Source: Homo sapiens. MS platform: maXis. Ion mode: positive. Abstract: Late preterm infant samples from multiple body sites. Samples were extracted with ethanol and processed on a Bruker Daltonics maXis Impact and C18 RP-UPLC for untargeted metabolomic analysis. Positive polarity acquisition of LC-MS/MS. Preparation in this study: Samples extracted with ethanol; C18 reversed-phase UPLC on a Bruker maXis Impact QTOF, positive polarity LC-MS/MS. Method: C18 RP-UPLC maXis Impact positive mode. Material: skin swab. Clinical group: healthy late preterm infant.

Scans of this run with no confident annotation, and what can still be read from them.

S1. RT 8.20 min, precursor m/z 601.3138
(177.028,2) C4H11NaO4P+
(179.070,11)
(241.025,2)
(259.036,13)
(260.037,2)
(315.098,35)
(316.102,4)
(365.140,3)
(369.112,1)
(371.125,2) C15H25NaO7P+
(427.188,1) C19H33NaO7P+
(443.186,4)
(445.197,2)
(471.177,10) C20H33NaO9P+
(472.178,2)
(489.187,1) C20H35NaO10P+
(499.246,10)
(500.250,3)
(501.259,4)
(527.239,16) C24H41NaO9P+ loss of C4H10O
(528.244,4)
(545.251,15) C24H43NaO10P+ loss of C4H8
(546.251,4)
(599.416,2)
(601.314,100) precursor
ID: C28H51NaO10P+; most likely C28H51O10P as [M+Na]+. No structure assigned. This scan alone may not settle the call.

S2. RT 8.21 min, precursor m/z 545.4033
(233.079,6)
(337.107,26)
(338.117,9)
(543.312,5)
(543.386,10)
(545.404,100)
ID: Tentative composition C28H58NaO8+. Another ion of the same compound would help confirm this.

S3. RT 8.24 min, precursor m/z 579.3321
(152.997,7) C3H6O5P+
(162.982,7)
(180.991,47) C4H6O6P+
(199.001,9)
(216.992,5) C7H6O6P+
(219.006,9)
(235.002,36)
(237.053,8)
(244.986,18) C8H6O7P+
(262.997,100)
(264.000,9)
(291.064,4)
(319.060,16)
(375.124,6)
(393.133,5) C16H26O9P+
(449.195,10) C20H34O9P+
ID: C28H52O10P+; most likely C28H51O10P as [M+H]+. No structure assigned. This scan alone may not settle the call.
Possible structures for C28H51O10P [M+H]+ (probability): CCCCOC(=O)CC(C(=O)OCCCC)P(=O)(OCCCC)C(CC(=O)OCCCC)C(=O)OCCCC (in silico), p=13%; not listed, p=87%
